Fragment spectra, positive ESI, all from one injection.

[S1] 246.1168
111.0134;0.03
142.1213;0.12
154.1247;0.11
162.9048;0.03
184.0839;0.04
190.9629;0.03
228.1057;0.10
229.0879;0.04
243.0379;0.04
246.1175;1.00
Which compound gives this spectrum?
Neutral losses: H2O to 228.1057. Ion formula C11H20NO3S+; adduct and structure open. This scan alone may not settle the call. It comes off at 5.1 min.

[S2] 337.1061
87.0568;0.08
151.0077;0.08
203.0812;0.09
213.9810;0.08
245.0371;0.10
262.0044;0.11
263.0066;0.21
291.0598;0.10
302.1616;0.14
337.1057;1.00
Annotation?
Best ion formula, uncertain: C18H18NaO5+. This scan alone may not settle the call. It comes off at 5.1 min.

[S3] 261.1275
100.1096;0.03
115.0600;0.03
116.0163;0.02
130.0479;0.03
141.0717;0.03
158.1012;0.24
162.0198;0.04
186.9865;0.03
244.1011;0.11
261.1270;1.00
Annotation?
Neutral losses: NH3 to 244.1011. Best ion formula, uncertain: C11H21N2O3S+. It comes off at 4.5 min.

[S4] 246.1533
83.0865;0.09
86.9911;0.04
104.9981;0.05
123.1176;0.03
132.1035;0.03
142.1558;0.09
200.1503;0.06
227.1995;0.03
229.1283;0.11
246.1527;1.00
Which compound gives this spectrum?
Best ion formula, uncertain: C12H24NO2S+. This scan alone may not settle the call. It comes off at 5.9 min.

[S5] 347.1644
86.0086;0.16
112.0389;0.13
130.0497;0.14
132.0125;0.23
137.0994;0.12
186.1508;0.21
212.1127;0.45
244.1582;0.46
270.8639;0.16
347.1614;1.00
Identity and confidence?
Small ions: 130.0497 C5H8NO3+. It comes off at 5.1 min.

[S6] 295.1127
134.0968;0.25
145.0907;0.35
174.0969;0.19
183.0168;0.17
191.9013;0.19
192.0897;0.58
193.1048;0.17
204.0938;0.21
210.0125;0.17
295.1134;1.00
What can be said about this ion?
Small ions: 134.0968 C9H12N+. It comes off at 5.3 min.

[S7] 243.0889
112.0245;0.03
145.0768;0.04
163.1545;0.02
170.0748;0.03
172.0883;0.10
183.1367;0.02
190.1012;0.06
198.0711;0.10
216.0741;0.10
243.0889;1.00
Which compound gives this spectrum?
Tentatively lumichrome, Cc1cc2nc3[nH]c(=O)[nH]c(=O)c3nc2cc1C (C12H10N4O2, [M+H]+). It comes off at 4.4 min.

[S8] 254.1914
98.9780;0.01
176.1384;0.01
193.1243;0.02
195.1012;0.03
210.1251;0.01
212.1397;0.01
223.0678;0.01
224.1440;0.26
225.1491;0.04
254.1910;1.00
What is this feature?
Best ion formula, uncertain: C18H24N+. Confidence 0.59. It comes off at 5.3 min.

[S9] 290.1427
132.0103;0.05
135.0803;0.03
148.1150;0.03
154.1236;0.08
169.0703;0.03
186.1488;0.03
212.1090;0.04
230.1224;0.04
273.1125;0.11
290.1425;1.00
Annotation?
Neutral losses: C2H4O2 to 230.1224. Small ions: 154.1236 C9H16NO+. It comes off at 4.6 min.

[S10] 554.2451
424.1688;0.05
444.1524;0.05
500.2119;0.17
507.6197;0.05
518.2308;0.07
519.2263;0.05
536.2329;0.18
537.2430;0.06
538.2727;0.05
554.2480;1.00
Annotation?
Neutral losses: H2O to 536.2329, 3 H2O to 500.2119. It comes off at 5.7 min.

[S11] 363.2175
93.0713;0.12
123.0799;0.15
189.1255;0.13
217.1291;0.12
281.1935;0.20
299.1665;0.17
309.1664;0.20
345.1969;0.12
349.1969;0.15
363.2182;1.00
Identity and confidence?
Main product ions: 299.1665 C19H23O3+, 123.0799 C8H11O+. C21H31O5+; most likely C21H30O5 as [M+H]+. No structure assigned. It comes off at 5.5 min.

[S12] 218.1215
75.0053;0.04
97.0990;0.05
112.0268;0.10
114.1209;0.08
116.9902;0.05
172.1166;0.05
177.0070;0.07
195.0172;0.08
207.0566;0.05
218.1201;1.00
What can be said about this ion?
Neutral losses: CH2O2 to 172.1166. Best ion formula, uncertain: C10H20NO2S+. This scan alone may not settle the call. It comes off at 4.7 min.

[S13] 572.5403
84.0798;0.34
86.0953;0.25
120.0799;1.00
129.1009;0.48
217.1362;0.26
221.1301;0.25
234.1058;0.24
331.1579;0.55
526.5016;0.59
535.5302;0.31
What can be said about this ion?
Neutral losses: C2H6O to 526.5016. Best ion formula, uncertain: C38H70NO2+. It comes off at 4.7 min.

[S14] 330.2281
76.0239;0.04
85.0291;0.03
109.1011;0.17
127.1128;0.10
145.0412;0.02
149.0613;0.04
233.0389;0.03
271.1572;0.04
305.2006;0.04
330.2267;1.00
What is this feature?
Best ion formula, uncertain: C17H32NO5+. It comes off at 4.7 min.

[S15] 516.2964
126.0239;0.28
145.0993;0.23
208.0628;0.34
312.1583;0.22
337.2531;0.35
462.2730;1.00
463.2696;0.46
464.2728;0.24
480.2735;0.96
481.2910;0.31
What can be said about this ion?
Neutral losses: 2 H2O to 480.2735. Main product ions: 463.2696 C23H43O7S+, 208.0628 C7H14NO4S+. Best ion formula, uncertain: C26H46NO7S+. Some main peaks are unassigned, so the spectrum may be mixed. It comes off at 5.7 min.

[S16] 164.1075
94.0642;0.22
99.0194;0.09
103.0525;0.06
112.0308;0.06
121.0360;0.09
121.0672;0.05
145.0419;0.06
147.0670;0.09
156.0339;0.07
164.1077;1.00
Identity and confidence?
C10H14NO+; most likely C10H13NO as [M+H]+. No structure assigned. It comes off at 4.9 min.

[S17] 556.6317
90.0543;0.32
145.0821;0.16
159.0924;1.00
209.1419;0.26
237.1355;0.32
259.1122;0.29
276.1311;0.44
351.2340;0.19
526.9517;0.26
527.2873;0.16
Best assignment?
Small ions: 90.0543 C3H8NO2+. It comes off at 4.7 min.

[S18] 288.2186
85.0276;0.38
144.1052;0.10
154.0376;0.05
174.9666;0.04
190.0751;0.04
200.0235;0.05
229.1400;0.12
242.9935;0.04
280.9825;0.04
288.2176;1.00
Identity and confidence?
Ion formula C15H30NO4+; adduct and structure open. It comes off at 5.2 min.

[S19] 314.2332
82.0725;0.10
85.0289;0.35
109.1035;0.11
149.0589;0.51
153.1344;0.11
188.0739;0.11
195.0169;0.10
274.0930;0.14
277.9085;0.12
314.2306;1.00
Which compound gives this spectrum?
Best ion formula, uncertain: C17H32NO4+. It comes off at 5.5 min.

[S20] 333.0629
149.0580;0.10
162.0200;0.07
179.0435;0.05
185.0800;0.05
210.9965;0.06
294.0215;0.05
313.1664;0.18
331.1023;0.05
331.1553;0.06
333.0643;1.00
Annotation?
Ion formula C12H14N4NaO4S+; adduct and structure open. This ion alone may not settle the call. It comes off at 4.8 min.

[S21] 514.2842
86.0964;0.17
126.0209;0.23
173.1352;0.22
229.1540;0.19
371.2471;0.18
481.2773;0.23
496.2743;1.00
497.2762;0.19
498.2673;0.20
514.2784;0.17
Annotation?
Neutral losses: H2O to 496.2743. Best ion formula, uncertain: C26H44NO7S+. This scan alone may not settle the call. Confidence 0.79. It comes off at 5.4 min.
Ranked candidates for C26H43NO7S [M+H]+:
  7-oxo-taurodeoxycholate, CC(CCC(=O)NCCS(=O)(=O)O)C1CCC2C3C(=O)CC4CC(O)CCC4(C)C3CC(O)C12C: 23%
  not listed: 77%

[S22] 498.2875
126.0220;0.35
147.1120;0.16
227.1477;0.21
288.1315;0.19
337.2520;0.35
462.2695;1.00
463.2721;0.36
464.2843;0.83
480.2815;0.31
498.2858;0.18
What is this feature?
C26H44NO6S+; most likely C26H43NO6S as [M+H]+. No structure assigned. Confidence 0.71. It comes off at 5.6 min.

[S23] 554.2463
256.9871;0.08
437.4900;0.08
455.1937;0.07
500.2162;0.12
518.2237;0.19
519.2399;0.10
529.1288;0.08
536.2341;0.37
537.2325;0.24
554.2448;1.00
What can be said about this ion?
Neutral losses: H2O to 536.2341, 2 H2O to 518.2237, 3 H2O to 500.2162. It comes off at 5.2 min.

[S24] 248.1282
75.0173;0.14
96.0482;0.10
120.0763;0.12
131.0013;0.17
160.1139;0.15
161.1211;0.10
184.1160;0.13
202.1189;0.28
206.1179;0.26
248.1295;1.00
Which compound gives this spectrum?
Neutral losses: C2H2O to 206.1179. Best ion formula, uncertain: C14H18NO3+. It comes off at 5.3 min.

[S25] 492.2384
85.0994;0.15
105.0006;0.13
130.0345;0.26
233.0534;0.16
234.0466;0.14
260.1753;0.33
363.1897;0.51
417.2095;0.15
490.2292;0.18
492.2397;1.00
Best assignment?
C21H38N3O8S+; most likely C21H37N3O8S as [M+H]+. No structure assigned. This scan alone may not settle the call. Confidence 0.85. It comes off at 5.9 min.

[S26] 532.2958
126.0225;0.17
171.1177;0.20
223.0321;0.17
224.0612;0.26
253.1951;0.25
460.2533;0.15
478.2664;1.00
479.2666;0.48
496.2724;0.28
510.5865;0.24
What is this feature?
Neutral losses: 2 H2O to 496.2724, 3 H2O to 478.2664. Best ion formula, uncertain: C26H46NO8S+. It comes off at 5.3 min.

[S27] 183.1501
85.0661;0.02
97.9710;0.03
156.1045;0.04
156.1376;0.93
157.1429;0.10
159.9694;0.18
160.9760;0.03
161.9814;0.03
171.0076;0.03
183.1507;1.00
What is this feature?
C10H19N2O+; most likely C10H18N2O as [M+H]+. No structure assigned. This scan alone may not settle the call. Confidence 0.89. It comes off at 4.6 min.

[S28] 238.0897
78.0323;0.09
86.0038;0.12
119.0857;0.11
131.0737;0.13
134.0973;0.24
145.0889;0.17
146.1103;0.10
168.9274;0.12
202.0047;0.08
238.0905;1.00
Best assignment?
Small ions: 134.0973 C9H12N+, 119.0857 C9H11+. Tentative formulas, best first: C12H16NO2S+ 0.26. It comes off at 4.4 min.

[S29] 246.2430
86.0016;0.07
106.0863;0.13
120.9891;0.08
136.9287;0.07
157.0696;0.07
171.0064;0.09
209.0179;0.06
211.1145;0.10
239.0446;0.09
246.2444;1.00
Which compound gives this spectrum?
Ion formula C14H32NO2+; adduct and structure open. It comes off at 5.7 min.

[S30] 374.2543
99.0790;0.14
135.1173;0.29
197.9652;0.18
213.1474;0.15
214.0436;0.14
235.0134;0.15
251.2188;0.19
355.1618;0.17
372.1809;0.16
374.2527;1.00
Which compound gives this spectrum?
Best ion formula, uncertain: C19H36NO6+. This scan alone may not settle the call. Some main peaks are unassigned, so the spectrum may be mixed. It comes off at 4.9 min.

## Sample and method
Organism or sample type: Mus musculus
Mass spectrometer: Bruker impact HD (Q-TOF)
Preparation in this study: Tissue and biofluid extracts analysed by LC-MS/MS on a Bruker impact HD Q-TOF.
Run details: time: embryonic day 17.5; material: fetal liver; treatment: saline (vehicle control)
Title: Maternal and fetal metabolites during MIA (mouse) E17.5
Keywords: Microbiome, pregnancy, fetomaternal
MassIVE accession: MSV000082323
